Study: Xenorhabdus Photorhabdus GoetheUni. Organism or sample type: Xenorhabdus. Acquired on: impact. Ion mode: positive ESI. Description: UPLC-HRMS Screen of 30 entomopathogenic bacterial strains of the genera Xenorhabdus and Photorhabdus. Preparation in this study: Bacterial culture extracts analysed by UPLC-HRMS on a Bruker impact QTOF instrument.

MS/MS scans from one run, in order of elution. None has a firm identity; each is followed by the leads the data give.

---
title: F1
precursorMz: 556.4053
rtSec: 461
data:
- [171.149, 52, "C9H19N2O+"]
- [199.144, 100, "C10H19N2O2+"]
- [199.180, 33, "C11H23N2O+"]
- [227.175, 30]
- [245.185, 18]
- [312.228, 71, "C16H30N3O3+"]
- [358.270, 13, "C18H36N3O4+"]
- [397.316, 16]
- [425.314, 27, "C27H41N2O2+"]
- [556.407, 46, "precursor"]
-> Tentatively CCC(C)C(NC(=O)C(CC(C)C)NC(=O)C(NC(=O)C(N)C(C)C)C(C)C)C(=O)NC(CC(C)C)C(=O)O or a related isomer (C28H53N5O6, [M+H]+). Class: Carboxylic acids and derivatives. Estimated probability 0.51.

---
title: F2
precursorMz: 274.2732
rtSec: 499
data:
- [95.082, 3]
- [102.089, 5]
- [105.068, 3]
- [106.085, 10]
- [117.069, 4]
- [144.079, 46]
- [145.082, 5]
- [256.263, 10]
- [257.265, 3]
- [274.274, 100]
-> Ion formula C16H36NO2+; adduct and structure open.

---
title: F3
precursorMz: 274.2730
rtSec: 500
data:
- [102.090, 3, "C5H12NO+"]
- [105.069, 2]
- [106.084, 13, "C4H12NO2+"]
- [117.068, 2]
- [144.080, 21]
- [145.083, 1]
- [230.248, 3, "C14H32NO+ (loss of C2H4O)"]
- [256.263, 12, "C16H34NO+ (loss of H2O)"]
- [257.265, 2]
- [274.274, 100, "precursor"]
-> Ion formula C16H36NO2+; adduct and structure open. Estimated probability 0.97.
Possible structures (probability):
Palmitic acid, CCCCCCCCCCCCCCCC(=O)O as [M+NH4]+ 0.26
Lauryldiethanolamine, CCCCCCCCCCCCN(CCO)CCO as [M+H]+ 0.18
something else 0.56

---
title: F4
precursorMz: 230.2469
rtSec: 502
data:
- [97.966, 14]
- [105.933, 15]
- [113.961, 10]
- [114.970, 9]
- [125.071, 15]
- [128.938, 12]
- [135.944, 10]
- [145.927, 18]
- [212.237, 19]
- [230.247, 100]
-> Best ion formula, uncertain: C14H32NO+.

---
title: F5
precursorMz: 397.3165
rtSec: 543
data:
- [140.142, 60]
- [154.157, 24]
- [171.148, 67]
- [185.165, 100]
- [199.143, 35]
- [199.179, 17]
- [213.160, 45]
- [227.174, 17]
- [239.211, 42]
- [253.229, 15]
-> Fragments with one fitting formula: 154.157 C10H20N+, 140.142 C9H18N+. Tentative formulas, best first: C21H41N4O3+ (score 0.13, explains 76%). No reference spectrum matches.

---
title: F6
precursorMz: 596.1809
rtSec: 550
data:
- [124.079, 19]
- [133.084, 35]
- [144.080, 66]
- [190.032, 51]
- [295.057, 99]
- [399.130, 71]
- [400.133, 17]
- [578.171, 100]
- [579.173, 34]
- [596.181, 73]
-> Precursor loses H2O to 578.171. Tentative formulas, best first: C36H26N3O6+ (score 0.10, explains 92%). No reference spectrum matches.

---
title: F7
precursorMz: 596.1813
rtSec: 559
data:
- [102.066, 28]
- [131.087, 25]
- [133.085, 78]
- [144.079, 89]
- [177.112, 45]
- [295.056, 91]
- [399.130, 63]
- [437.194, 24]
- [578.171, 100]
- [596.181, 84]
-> Precursor loses H2O to 578.171. No confident formula. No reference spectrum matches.

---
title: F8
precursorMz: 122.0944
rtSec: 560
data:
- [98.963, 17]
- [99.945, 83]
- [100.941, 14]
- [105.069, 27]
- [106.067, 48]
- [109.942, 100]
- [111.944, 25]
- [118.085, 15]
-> Best ion formula, uncertain: C8H12N+. This spectrum alone may not be enough to confirm it. Some main peaks are unassigned, so the spectrum may be mixed.

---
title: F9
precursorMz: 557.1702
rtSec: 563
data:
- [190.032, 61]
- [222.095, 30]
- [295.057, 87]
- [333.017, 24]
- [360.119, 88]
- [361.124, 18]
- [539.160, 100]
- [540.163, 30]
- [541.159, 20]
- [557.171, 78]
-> Precursor loses H2O to 539.160. Tentative formulas, best first: C34H25N2O6+ (score 0.11, explains 92%); C27H29N2O11+ (score 0.10, explains 96%). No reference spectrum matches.

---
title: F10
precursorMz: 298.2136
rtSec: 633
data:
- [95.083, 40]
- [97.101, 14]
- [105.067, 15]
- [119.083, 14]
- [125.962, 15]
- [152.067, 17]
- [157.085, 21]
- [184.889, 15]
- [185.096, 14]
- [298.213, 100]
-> Best ion formula, uncertain: C18H29NNaO+. This ion alone may not settle the call.

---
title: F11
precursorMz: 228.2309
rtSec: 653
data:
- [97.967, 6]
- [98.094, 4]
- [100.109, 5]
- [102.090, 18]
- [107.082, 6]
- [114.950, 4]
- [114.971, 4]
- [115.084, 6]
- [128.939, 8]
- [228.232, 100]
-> Best ion formula, uncertain: C14H30NO+.

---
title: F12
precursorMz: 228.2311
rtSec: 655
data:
- [96.935, 5]
- [100.930, 3]
- [102.089, 22, "C5H12NO+"]
- [114.124, 4]
- [116.105, 7, "C6H14NO+"]
- [117.107, 3]
- [118.941, 4]
- [118.964, 4]
- [127.974, 3]
- [228.232, 100, "precursor"]
-> Best ion formula, uncertain: C14H30NO+. Estimated probability 0.57.
Possible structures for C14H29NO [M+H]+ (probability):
Tetradecanamide, CCCCCCCCCCCCCC(N)=O 0.07
CC(=O)NCCCCCCCCCC(C)C (in silico) 0.04
something else 0.89

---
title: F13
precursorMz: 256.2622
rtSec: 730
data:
- [95.083, 2, "C7H11+"]
- [100.073, 2, "C5H10NO+"]
- [102.089, 12, "C5H12NO+"]
- [109.098, 2, "C8H13+"]
- [116.105, 6, "C6H14NO+"]
- [120.080, 5]
- [130.119, 2]
- [196.112, 2]
- [254.189, 2]
- [256.263, 100, "precursor"]
-> Best ion formula, uncertain: C16H34NO+. Estimated probability 0.55.
Possible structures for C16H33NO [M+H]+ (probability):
N,N-dimethyltetradecanamide, CCCCCCCCCCCCCC(=O)N(C)C 0.22
something else 0.78

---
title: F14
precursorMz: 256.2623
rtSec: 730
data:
- [97.099, 3, "C7H13+"]
- [100.074, 2, "C5H10NO+"]
- [102.089, 20, "C5H12NO+"]
- [116.106, 6, "C6H14NO+"]
- [120.078, 3]
- [130.122, 2, "C7H16NO+"]
- [144.136, 4, "C8H18NO+"]
- [215.884, 2]
- [254.187, 3]
- [256.263, 100, "precursor"]
-> Ion C16H34NO+, likely [M+H]+ of C16H33NO; structure open. Class: Fatty Acyls. Estimated probability 0.95.
Possible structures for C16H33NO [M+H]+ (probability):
Palmitamide, CCCCCCCCCCCCCCCC(N)=O 0.10
N,N-dimethyltetradecanamide, CCCCCCCCCCCCCC(=O)N(C)C 0.05
N-methylpentadecanamide, CCCCCCCCCCCCCCC(=O)NC 0.04
something else 0.81

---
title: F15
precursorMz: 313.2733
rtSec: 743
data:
- [95.084, 58, "C7H11+"]
- [97.099, 70, "C7H13+"]
- [99.115, 16, "C7H15+"]
- [103.073, 12, "C5H11O2+"]
- [109.099, 36, "C8H13+"]
- [111.115, 25, "C8H15+"]
- [123.115, 13, "C9H15+"]
- [137.131, 13, "C10H17+"]
- [257.247, 21, "C16H33O2+ (loss of C3H4O)"]
- [313.273, 100, "precursor"]
-> Likely the lipid MG 16:0 (C19H38O4, [M+H-H2O]+). Estimated probability 0.71.

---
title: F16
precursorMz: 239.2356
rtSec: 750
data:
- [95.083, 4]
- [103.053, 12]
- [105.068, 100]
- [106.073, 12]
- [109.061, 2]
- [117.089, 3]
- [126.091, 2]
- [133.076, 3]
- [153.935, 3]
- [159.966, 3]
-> Best ion formula, uncertain: C16H31O+. This scan alone may not settle the call. Some main peaks are unassigned, so the spectrum may be mixed.

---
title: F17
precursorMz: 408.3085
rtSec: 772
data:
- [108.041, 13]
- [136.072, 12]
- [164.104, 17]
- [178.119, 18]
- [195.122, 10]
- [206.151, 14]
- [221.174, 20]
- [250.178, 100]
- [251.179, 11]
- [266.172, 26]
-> Tentative formulas, best first: C24H42NO4+ (score 0.75, explains 91%). Under C24H42NO4+: fragments: 266.172 C15H24NO3+, 250.178 C15H24NO2+, 221.174 C11H25O4+, 206.151 C13H20NO+, 178.119 C11H16NO+, 164.104 C10H14NO+. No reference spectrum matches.

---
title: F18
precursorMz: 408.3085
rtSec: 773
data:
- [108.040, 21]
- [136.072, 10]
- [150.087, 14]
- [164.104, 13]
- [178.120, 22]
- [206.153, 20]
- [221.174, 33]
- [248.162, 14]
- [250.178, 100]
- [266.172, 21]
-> Tentative formulas, best first: C24H42NO4+ (score 0.86, explains 93%). Under C24H42NO4+: fragment formulas: 266.172 C15H24NO3+, 250.178 C15H24NO2+, 248.162 C15H22NO2+, 221.174 C11H25O4+, 206.153 C13H20NO+, 178.120 C11H16NO+, 164.104 C10H14NO+. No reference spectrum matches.

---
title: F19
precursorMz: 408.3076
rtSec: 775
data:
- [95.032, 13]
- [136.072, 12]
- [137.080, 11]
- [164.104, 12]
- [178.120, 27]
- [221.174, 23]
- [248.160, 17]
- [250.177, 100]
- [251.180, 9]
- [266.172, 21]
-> Tentative formulas, best first: C24H42NO4+ (score 0.63, explains 89%). Under C24H42NO4+: main product ions: 266.172 C15H24NO3+, 250.177 C15H24NO2+, 248.160 C15H22NO2+, 221.174 C11H25O4+, 178.120 C11H16NO+, 164.104 C10H14NO+, 137.080 C5H13O4+, 95.032 C2H7O4+. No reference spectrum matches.

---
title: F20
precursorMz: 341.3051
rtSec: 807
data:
- [95.083, 49, "C7H11+"]
- [97.099, 15, "C7H13+"]
- [99.115, 6, "C7H15+"]
- [103.074, 5, "C5H11O2+"]
- [109.100, 15, "C8H13+"]
- [111.114, 6, "C8H15+"]
- [123.116, 9, "C9H15+"]
- [267.264, 8, "C18H35O+ (loss of C3H6O2)"]
- [285.277, 7, "C18H37O2+ (loss of C3H4O)"]
- [341.305, 100, "precursor"]
-> Likely the lipid MG 18:0 (C21H42O4, [M+H-H2O]+). Estimated probability 0.80.

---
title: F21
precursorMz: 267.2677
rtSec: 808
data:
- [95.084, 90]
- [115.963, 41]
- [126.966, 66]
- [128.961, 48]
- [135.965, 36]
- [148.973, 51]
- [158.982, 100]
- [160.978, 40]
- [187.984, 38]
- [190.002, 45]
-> Best ion formula, uncertain: C18H35O+. This scan alone may not settle the call. Some main peaks are unassigned, so the spectrum may be mixed.

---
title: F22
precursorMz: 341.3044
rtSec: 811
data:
- [95.084, 26, "C7H11+"]
- [97.064, 8, "C6H9O+"]
- [97.100, 12, "C7H13+"]
- [99.005, 6]
- [109.100, 8, "C8H13+"]
- [111.115, 16, "C8H15+"]
- [123.116, 11, "C9H15+"]
- [139.109, 7, "C9H15O+"]
- [285.278, 8, "C18H37O2+ (loss of C3H4O)"]
- [341.305, 100, "precursor"]
-> Best ion formula, uncertain: C21H41O3+. Estimated probability 0.89.
Possible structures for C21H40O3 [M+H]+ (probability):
Glycidyl stearate, CCCCCCCCCCCCCCCCCC(=O)OCC1CO1 0.14
something else 0.86

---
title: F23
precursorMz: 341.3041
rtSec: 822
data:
- [95.084, 27, "C7H11+"]
- [97.099, 13, "C7H13+"]
- [99.006, 6]
- [109.099, 17, "C8H13+"]
- [111.116, 6, "C8H15+"]
- [123.114, 12, "C9H15+"]
- [137.133, 9]
- [267.265, 8, "C18H35O+ (loss of C3H6O2)"]
- [285.281, 7]
- [341.305, 100, "precursor"]
-> Best ion formula, uncertain: C21H41O3+. Estimated probability 0.80.

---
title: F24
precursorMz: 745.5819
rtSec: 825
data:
- [226.953, 24]
- [265.961, 16]
- [320.866, 17]
- [381.296, 78]
- [382.300, 100, "C19H45NO4P+"]
- [383.305, 47]
- [391.319, 16]
- [709.382, 92]
- [710.388, 25]
- [727.546, 10]
-> A weak lead: PE O-36:3, C41H78NO7P, [M+NH4]+. Estimated probability 0.56.

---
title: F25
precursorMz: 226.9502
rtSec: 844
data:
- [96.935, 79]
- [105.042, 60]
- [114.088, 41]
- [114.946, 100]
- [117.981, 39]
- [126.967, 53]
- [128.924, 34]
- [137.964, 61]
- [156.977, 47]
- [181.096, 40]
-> No confident formula. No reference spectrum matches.
